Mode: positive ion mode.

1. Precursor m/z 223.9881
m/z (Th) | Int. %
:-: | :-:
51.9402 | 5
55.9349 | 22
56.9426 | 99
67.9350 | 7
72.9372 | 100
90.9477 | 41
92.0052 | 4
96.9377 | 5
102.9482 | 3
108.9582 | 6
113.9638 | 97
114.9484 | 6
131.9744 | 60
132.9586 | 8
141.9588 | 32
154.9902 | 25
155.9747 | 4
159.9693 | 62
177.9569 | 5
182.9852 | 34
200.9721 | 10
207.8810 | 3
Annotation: Likely inorganic or metal-containing ion. The spectrum may be mixed. Retention 15.1 min. CE 53.

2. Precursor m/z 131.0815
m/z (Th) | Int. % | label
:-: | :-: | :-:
56.0498 | 65 | C3H6N+ (loss of C2H5NO2)
58.0653 | 34 | C3H8N+ (loss of C2H3NO2)
74.0600 | 45 | C3H8NO+ (loss of C2H3NO)
131.0816 | 100 | precursor
Annotation: Likely formula C5H10N2O2 ([M+H]+, ion C5H11N2O2+). The spectrum may be mixed. Retention 15.0 min. CE 53.

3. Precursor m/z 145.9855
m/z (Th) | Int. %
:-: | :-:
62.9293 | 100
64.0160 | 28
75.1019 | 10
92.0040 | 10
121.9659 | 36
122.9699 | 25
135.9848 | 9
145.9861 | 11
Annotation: Likely inorganic or metal-containing ion. Retention 15.3 min. CE 53.

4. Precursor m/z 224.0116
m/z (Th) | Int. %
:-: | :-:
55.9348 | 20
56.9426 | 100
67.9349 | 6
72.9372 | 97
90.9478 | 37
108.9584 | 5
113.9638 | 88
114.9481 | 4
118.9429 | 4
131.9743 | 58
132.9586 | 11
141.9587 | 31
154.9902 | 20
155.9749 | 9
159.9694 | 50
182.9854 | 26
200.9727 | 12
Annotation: Likely inorganic or metal-containing ion. The spectrum may be mixed. Retention 15.2 min. CE 53.

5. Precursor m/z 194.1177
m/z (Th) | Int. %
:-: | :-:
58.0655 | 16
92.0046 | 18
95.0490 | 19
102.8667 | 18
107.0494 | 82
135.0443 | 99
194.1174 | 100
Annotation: Precursor loses C3H9N to 135.0443. Retention 14.8 min. CE 53.

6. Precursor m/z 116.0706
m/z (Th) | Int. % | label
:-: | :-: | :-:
56.0497 | 10 | C3H6N+ (loss of C2H4O2)
71.0130 | 79 | C3H3O2+ (loss of C2H7N)
74.0601 | 20 | C3H8NO+ (loss of C2H2O)
75.0999 | 23 | 
88.0395 | 100 | C3H6NO2+ (loss of C2H4)
92.0041 | 21 | 
116.0709 | 41 | precursor
Annotation: Likely formula C5H9NO2 ([M+H]+, ion C5H10NO2+). Retention 15.2 min. CE 53.
Structure candidates for C5H9NO2 [M+H]+, most likely first: 3-ethoxyprop-2-enamide, CCOC=CC(N)=O 12%; other 88%

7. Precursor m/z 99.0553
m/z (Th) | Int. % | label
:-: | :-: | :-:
56.0499 | 10 | C3H6N+ (loss of HNCO)
82.0651 | 5 | 
84.0317 | 7 | 
92.0035 | 11 | 
99.0555 | 100 | precursor
Annotation: Ion formula probably C4H7N2O+. Retention 15.2 min. CE 53.

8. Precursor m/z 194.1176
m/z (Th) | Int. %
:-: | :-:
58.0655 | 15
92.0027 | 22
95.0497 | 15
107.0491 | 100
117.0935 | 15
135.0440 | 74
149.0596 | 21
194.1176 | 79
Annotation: Precursor loses C2H7N to 149.0596, C3H9N to 135.0440. Retention 15.2 min. CE 53.

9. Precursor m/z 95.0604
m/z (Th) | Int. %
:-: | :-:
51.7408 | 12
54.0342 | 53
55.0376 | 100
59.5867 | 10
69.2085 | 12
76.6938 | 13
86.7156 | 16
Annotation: The ion is C5H7N2+. Some main peaks are unassigned, so the spectrum may be mixed. Retention 14.9 min. CE 53.

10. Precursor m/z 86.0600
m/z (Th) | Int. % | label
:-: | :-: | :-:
58.0655 | 7 | C3H8N+ (loss of CO)
60.5387 | 2 | 
65.1290 | 2 | 
86.0602 | 100 | precursor
Annotation: The ion is C4H8NO+. This scan alone may not settle the call. Retention 15.5 min. CE 53.
Structure candidates for C4H7NO [M+H]+, most likely first: 3-ethylaziridin-2-one, CCC1NC1=O 23%; Methacrylamide, C=C(C)C(N)=O 10%; 3,3-dimethylaziridin-2-one, CC1(C)NC1=O 7%; 3-aminobut-3-en-2-one, C=C(N)C(C)=O 5%; other 55%

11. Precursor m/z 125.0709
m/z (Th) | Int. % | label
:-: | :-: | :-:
56.0499 | 26 | C3H6N+ (loss of C3H3NO)
83.0605 | 53 | C4H7N2+ (loss of C2H2O)
97.0836 | 23 | 
105.9066 | 20 | 
125.0715 | 100 | precursor
Annotation: Likely formula C6H8N2O ([M+H]+, ion C6H9N2O+). Retention 14.6 min. CE 53.

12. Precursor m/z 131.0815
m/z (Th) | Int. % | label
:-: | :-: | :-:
56.0499 | 100 | C3H6N+ (loss of C2H5NO2)
74.0603 | 54 | C3H8NO+ (loss of C2H3NO)
131.0820 | 94 | precursor
Annotation: Likely formula C5H10N2O2 ([M+H]+, ion C5H11N2O2+). The spectrum may be mixed. Retention 15.7 min. CE 53.

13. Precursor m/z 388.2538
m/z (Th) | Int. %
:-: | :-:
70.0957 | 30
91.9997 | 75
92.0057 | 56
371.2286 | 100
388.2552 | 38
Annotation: Ion formula probably C16H38NO9+. This spectrum alone may not be enough to confirm it. Some main peaks are unassigned, so the spectrum may be mixed. Retention 14.9 min. CE 53.

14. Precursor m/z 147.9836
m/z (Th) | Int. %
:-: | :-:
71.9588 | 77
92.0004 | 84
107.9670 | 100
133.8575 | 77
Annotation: Likely inorganic or metal-containing ion. Retention 15.1 min. CE 53.

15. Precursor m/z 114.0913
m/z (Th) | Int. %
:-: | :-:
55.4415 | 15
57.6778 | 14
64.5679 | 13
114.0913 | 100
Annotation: Ion formula probably C6H12NO+. Another ion of the same compound would help confirm this. Retention 15.0 min. CE 53.

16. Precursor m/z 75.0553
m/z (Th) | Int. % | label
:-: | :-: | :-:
58.0292 | 63 | C2H4NO+ (loss of NH3)
58.0737 | 32 | 
59.5977 | 21 | 
75.0553 | 100 | precursor
Annotation: Likely formula C2H6N2O ([M+H]+, ion C2H7N2O+). The spectrum may be mixed. Retention 15.7 min. CE 53.
Structure candidates for C2H6N2O [M+H]+, most likely first: Glycinamide, NCC(N)=O 14%; Methylurea, CNC(N)=O 14%; Acethydrazide, CC(=O)NN 12%; other 60%

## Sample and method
Acquired on: Thermo Q Exactive Orbitrap
Run type: blank
Data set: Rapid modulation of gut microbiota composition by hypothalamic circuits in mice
